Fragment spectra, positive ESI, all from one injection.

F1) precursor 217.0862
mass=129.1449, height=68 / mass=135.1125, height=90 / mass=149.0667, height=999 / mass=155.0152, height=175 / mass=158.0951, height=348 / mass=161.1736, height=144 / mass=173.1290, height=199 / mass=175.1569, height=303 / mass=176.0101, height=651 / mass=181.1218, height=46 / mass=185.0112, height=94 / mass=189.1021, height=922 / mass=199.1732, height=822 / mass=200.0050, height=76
The ion is C13H13O3+. This scan alone may not settle the call. Some main peaks are unassigned, so the spectrum may be mixed. Observed at 6.4 min.

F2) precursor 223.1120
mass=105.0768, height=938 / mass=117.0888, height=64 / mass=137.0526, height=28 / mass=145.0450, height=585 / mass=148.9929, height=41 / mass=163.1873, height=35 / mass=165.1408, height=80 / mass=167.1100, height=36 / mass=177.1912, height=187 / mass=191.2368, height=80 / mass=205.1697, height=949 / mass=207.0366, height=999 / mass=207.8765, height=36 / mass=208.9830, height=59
The ion is C16H15O+. This scan alone may not settle the call. Some main peaks are unassigned, so the spectrum may be mixed. Observed at 7.7 min.

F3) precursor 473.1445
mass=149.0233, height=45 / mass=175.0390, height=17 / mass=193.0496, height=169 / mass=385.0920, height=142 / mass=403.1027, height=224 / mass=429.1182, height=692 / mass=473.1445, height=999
Tentatively O=C1OCCOCCOC(=O)c2cccc(c2)C(=O)OCCOCCOC(=O)c2cccc1c2 or a related isomer (C24H24O10, [M+H]+). Confidence 0.52. Observed at 7.3 min.
Chance of each structure for C24H24O10 [M+H]+: O=C1OCCOCCOC(=O)c2ccc(cc2)C(=O)OCCOCCOC(=O)c2ccc1cc2 (30%) | O=C1OCCOCCOC(=O)c2cccc(c2)C(=O)OCCOCCOC(=O)c2cccc1c2 (26%) | O=C1OCCOCCOC(=O)c2ccccc2C(=O)OCCOCCOC(=O)c2ccccc21 (5%) | something else (39%)
Peaks: 473.1445 C24H25O10+ precursor | 429.1182 C22H21O9+ loss of C2H4O | 403.1027 C20H19O9+ loss of C4H6O | 385.0920 C20H17O8+ loss of C4H8O2 | 193.0496 C10H9O4+ | 149.0233 C8H5O3+

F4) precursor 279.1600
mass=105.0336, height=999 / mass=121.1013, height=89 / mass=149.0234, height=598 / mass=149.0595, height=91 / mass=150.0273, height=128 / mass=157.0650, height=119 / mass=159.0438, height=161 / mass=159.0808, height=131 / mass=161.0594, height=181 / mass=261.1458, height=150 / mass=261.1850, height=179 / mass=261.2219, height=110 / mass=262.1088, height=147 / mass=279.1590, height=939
Likely formula C16H22O4 ([M+H]+, ion C16H23O4+). Likely class: Benzene and substituted derivatives. Confidence 0.77. Observed at 8.1 min.
Peaks: 279.1590 C16H23O4+ precursor | 161.0594 C10H9O2+ loss of C6H14O2 | 159.0808 C11H11O+ loss of C5H12O3 | 149.0595 C9H9O2+ loss of C7H14O2 | 149.0234 C8H5O3+ loss of C8H18O | 121.1013 C9H13+ loss of C7H10O4 | 105.0336 C7H5O+ loss of C9H18O3

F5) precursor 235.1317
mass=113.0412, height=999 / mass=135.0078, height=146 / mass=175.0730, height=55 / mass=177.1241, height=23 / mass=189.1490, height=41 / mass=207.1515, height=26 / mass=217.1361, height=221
The ion is C14H19O3+. This scan alone may not settle the call. Some main peaks are unassigned, so the spectrum may be mixed. Observed at 7.5 min.

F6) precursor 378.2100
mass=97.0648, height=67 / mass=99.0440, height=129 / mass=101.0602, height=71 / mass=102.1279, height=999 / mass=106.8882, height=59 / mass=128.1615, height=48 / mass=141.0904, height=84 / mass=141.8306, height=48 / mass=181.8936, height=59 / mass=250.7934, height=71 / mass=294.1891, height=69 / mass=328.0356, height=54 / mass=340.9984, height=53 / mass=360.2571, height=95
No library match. Tentative formulas, best first: C21H32NO3S+, score 0.54. Top candidate: [M+H]+ of C21H31NO3S. If C21H32NO3S+: fragments: 294.1891 C17H28NOS+, 141.0904 C8H13O2+, 102.1279 C6H16N+, 101.0602 C5H9O2+, 99.0440 C5H7O2+, 97.0648 C6H9O+. Observed at 7.5 min.

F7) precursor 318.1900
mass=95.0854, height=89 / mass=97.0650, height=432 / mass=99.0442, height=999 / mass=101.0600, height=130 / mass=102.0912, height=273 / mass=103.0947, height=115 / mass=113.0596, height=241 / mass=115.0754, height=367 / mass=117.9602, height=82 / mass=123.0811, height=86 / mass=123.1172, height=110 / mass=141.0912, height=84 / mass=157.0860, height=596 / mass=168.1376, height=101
Best ion formula, uncertain: C15H28NO6+. Confidence 0.50. Observed at 4.9 min.
Peaks: 168.1376 C10H18NO+ loss of C5H10O5 | 157.0860 C8H13O3+ loss of C7H15NO3 | 141.0912 C8H13O2+ loss of C7H15NO4 | 123.1172 C9H15+ loss of C6H13NO6 | 123.0811 C8H11O+ loss of C7H17NO5 | 115.0754 C6H11O2+ | 113.0596 C6H9O2+ | 101.0600 C5H9O2+ | 99.0442 C5H7O2+ | 97.0650 C6H9O+ | 95.0854 C7H11+

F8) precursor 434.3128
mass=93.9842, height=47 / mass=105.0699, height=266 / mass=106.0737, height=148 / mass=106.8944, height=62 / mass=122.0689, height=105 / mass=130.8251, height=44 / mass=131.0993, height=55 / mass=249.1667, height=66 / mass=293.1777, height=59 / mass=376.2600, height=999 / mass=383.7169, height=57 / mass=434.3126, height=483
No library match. No formula scored well. By mass alone: 105.0699 C8H9+. Observed at 8.1 min.

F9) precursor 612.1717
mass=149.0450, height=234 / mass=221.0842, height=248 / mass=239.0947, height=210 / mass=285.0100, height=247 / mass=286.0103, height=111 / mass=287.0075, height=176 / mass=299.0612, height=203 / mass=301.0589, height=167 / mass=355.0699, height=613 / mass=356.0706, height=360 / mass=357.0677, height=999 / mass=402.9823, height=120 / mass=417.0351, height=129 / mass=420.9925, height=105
Best ion formula, uncertain: C30H30NO13+. Another ion of the same compound would help confirm this. Confidence 0.73. Observed at 5.4 min.
Peaks: 417.0351 C18H11NO11+• | 357.0677 C11H17O13+ | 355.0699 C18H13NO7+• | 301.0589 C15H11NO6+• | 299.0612 C9H15O11+ | 285.0100 C7H9O12+ | 239.0947 C15H13NO2+• | 221.0842 C15H11NO+• | 149.0450 C5H9O5+

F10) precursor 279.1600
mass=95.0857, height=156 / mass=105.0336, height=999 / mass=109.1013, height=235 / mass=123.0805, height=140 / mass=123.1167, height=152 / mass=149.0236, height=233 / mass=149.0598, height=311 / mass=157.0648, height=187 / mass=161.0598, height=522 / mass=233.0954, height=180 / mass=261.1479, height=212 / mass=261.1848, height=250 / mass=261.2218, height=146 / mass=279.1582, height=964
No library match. Tentative formulas, best first: C16H23O4+, score 0.76. If C16H23O4+: fragment formulas: 261.1479 C16H21O3+, 161.0598 C10H9O2+, 149.0598 C9H9O2+, 149.0236 C8H5O3+, 123.1167 C9H15+, 123.0805 C8H11O+, 109.1013 C8H13+, 105.0336 C7H5O+, 95.0857 C7H11+. Observed at 7.0 min.

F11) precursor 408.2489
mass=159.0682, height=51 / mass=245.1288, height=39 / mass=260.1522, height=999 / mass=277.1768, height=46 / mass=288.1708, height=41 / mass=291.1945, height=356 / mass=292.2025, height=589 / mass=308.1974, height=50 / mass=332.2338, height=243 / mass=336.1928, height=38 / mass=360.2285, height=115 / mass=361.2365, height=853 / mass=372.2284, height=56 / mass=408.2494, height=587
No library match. Tentative formulas, best first: C21H34N3O5+, score 0.81. Top candidate: [M+H]+ of C21H33N3O5. If C21H34N3O5+: fragment formulas: 372.2284 C21H30N3O3+, 360.2285 C20H30N3O3+, 332.2338 C19H30N3O2+, 308.1974 C16H26N3O3+, 292.2025 C16H26N3O2+, 288.1708 C16H22N3O2+, 277.1768 C12H25N2O5+. Observed at 7.2 min.

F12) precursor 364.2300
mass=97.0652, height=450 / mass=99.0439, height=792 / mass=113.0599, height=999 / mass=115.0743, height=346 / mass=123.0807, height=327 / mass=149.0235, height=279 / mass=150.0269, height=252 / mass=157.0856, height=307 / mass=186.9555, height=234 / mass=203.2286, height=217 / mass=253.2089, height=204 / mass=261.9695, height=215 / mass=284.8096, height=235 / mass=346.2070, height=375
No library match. No formula scored well. By mass alone: 123.0807 C8H11O+, 113.0599 C6H9O2+, 97.0652 C6H9O+. Observed at 5.3 min.

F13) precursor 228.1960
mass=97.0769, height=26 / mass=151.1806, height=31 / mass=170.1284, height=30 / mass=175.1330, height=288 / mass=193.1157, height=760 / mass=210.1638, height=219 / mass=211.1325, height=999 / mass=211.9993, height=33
The ion is C13H26NO2+. This scan alone may not settle the call. Some main peaks are unassigned, so the spectrum may be mixed. Observed at 7.0 min.

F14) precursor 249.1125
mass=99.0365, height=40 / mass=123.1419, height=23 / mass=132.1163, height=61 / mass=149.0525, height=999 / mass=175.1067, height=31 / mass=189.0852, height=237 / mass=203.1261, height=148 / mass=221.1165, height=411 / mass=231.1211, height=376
The ion is C14H17O4+. This scan alone may not settle the call. Some main peaks are unassigned, so the spectrum may be mixed. Observed at 6.1 min.

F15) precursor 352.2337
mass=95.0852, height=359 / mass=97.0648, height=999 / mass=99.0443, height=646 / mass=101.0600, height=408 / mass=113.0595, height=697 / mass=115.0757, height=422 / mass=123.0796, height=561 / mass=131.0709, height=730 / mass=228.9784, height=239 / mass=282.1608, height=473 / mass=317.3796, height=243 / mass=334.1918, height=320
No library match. Tentative formulas, best first: C16H34NO7+, score 0.51. If C16H34NO7+: main product ions: 131.0709 C6H11O3+, 123.0796 C8H11O+, 115.0757 C6H11O2+, 113.0595 C6H9O2+, 101.0600 C5H9O2+, 99.0443 C5H7O2+, 97.0648 C6H9O+, 95.0852 C7H11+. Observed at 4.8 min.

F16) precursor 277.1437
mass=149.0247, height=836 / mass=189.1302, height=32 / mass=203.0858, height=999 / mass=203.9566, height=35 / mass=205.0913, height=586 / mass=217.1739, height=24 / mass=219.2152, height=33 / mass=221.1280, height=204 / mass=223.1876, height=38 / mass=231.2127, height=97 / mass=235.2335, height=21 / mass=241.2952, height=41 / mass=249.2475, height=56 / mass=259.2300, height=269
The ion is C16H21O4+. This scan alone may not settle the call. Observed at 8.1 min.

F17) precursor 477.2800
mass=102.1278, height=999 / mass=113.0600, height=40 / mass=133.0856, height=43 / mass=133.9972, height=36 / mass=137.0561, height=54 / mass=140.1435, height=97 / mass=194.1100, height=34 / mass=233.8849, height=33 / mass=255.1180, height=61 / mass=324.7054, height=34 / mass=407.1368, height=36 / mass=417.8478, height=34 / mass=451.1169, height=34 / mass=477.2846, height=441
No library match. Tentative formulas, best first: C22H41N2O9+, score 0.26. By mass alone: 140.1435 C9H18N+, 102.1278 C6H16N+. Observed at 7.0 min.

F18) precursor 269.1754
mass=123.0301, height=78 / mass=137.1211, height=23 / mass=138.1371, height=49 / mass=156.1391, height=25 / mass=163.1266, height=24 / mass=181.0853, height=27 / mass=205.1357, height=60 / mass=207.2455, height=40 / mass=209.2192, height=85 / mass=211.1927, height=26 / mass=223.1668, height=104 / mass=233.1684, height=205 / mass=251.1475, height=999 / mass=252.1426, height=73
The ion is C15H25O4+. This scan alone may not settle the call. Some main peaks are unassigned, so the spectrum may be mixed. Observed at 5.8 min.

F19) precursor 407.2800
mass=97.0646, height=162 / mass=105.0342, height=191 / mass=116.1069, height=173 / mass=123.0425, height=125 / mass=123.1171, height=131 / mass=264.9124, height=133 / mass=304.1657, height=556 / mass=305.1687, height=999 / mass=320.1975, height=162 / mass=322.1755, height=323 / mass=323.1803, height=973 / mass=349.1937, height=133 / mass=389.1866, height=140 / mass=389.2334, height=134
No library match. No formula scored well. By mass alone: 123.1171 C9H15+. Observed at 5.8 min.

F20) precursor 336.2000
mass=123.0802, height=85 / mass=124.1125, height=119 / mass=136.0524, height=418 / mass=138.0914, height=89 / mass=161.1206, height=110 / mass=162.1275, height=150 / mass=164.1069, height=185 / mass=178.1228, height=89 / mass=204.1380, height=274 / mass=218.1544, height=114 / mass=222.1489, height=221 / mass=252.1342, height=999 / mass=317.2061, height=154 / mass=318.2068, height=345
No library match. No formula scored well. By mass alone: 162.1275 C11H16N+, 124.1125 C8H14N+. Observed at 6.4 min.

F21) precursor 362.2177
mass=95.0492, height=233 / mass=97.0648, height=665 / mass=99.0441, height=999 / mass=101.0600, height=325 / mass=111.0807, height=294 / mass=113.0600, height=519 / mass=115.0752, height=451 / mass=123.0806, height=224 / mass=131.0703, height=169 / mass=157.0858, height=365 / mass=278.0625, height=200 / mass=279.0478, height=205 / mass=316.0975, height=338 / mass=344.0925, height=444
Likely formula C17H28O7 ([M+NH4]+, ion C17H32NO7+). Confidence 0.76. Observed at 6.9 min.
Peaks: 157.0858 C8H13O3+ | 131.0703 C6H11O3+ | 123.0806 C8H11O+ | 115.0752 C6H11O2+ | 113.0600 C6H9O2+ | 111.0807 C7H11O+ | 101.0600 C5H9O2+ | 99.0441 C5H7O2+ | 97.0648 C6H9O+ | 95.0492 C6H7O+

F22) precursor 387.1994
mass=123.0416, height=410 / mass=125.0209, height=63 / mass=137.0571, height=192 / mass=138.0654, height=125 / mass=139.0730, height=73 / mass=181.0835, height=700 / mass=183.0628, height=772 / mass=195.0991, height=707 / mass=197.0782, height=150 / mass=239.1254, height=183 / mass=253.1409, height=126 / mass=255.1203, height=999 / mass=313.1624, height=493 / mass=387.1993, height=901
Likely formula C17H32O8 ([M+Na]+, ion C17H32NaO8+). Confidence 0.86. Observed at 4.6 min.
Peaks: 387.1993 C17H32NaO8+ precursor | 313.1624 C14H26NaO6+ loss of C3H6O2 | 255.1203 C11H20NaO5+ loss of C6H12O3 | 253.1409 C12H22NaO4+ loss of C5H10O4 | 239.1254 C11H20NaO4+ loss of C6H12O4 | 197.0782 C8H14NaO4+ loss of C9H18O4 | 195.0991 C9H16NaO3+ loss of C8H16O5 | 183.0628 C7H12NaO4+ | 181.0835 C8H14NaO3+ | 139.0730 C6H12NaO2+ | 137.0571 C6H10NaO2+ | 125.0209 C4H6NaO3+ | 123.0416 C5H8NaO2+

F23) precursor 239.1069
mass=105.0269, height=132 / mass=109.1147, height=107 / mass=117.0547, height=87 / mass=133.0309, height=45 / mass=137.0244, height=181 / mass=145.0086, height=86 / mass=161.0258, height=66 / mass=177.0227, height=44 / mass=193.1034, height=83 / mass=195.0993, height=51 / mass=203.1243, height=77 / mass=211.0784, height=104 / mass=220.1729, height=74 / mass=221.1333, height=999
The ion is C16H15O2+. This scan alone may not settle the call. Some main peaks are unassigned, so the spectrum may be mixed. Observed at 7.9 min.

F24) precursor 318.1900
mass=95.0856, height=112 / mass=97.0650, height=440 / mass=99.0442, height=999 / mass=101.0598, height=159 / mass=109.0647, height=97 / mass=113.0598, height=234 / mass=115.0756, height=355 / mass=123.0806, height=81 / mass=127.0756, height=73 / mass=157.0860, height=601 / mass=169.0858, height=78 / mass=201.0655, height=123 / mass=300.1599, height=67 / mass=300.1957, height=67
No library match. Tentative formulas, best first: C15H28NO6+, score 0.36. By mass alone: 127.0756 C7H11O2+, 123.0806 C8H11O+, 115.0756 C6H11O2+, 99.0442 C5H7O2+, 97.0650 C6H9O+, 95.0856 C7H11+. Observed at 6.0 min.

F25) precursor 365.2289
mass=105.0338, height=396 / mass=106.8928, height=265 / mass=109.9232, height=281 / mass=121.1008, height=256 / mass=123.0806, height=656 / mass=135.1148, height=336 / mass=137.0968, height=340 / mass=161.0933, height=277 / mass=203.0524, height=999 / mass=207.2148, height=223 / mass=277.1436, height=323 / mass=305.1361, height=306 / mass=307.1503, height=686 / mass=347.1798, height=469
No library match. No formula scored well. By mass alone: 137.0968 C9H13O+, 121.1008 C9H13+. Observed at 5.1 min.

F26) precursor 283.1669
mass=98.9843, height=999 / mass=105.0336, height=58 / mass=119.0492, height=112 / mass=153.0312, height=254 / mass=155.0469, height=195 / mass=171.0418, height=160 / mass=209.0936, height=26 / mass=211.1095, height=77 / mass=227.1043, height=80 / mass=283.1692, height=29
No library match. Tentative formulas, best first: C12H28O5P+, score 0.76; C17H24NaO2+, score 0.11. Top candidate: [M+H]+ of C12H27O5P. If C12H28O5P+: main product ions: 227.1043 C8H20O5P+, 211.1095 C8H20O4P+, 171.0418 C4H12O5P+, 155.0469 C4H12O4P+, 153.0312 C4H10O4P+, 119.0492 C8H7O+, 105.0336 C7H5O+, 98.9843 H4O4P+. Observed at 8.1 min.

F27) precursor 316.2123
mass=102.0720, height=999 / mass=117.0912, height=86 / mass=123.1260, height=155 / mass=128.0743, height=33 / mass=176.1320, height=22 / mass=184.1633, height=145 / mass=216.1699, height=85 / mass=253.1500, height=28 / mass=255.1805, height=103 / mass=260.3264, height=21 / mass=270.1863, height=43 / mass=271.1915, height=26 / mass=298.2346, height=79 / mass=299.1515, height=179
The ion is C16H30NO5+. This scan alone may not settle the call. Some main peaks are unassigned, so the spectrum may be mixed. Observed at 5.0 min.

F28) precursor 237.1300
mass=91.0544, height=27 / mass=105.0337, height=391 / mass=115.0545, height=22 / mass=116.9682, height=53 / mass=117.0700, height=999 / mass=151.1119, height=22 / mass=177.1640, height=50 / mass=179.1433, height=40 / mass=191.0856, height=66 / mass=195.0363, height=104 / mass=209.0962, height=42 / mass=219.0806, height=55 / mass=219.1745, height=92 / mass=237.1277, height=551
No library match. Tentative formulas, best first: C14H21OS+, score 0.51. If C14H21OS+: peaks explained: 177.1640 C13H21+, 117.0700 C9H9+, 105.0337 C7H5O+. Observed at 7.9 min.

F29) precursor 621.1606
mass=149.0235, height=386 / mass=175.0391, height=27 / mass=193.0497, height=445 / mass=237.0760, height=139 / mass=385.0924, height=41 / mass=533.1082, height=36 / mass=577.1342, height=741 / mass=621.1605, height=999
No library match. Tentative formulas, best first: C32H29O13+, score 0.67. Top candidate: [M+H]+ of C32H28O13. If C32H29O13+: main product ions: 577.1342 C30H25O12+, 533.1082 C28H21O11+, 385.0924 C20H17O8+, 237.0760 C12H13O5+, 193.0497 C10H9O4+, 149.0235 C8H5O3+. Observed at 6.6 min.

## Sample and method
Organism: Homo sapiens
Acquired on: LTQ Orbitrap Velos
Time: 12 h
Material: primary human airway epithelial cells
Extract: MPLEx chloroform/methanol, lipid phase
Method: lipidomics, positive mode, LC-MS/MS, LTQ Orbitrap Velos
Treatment: icMERS-CoV infection
Dataset: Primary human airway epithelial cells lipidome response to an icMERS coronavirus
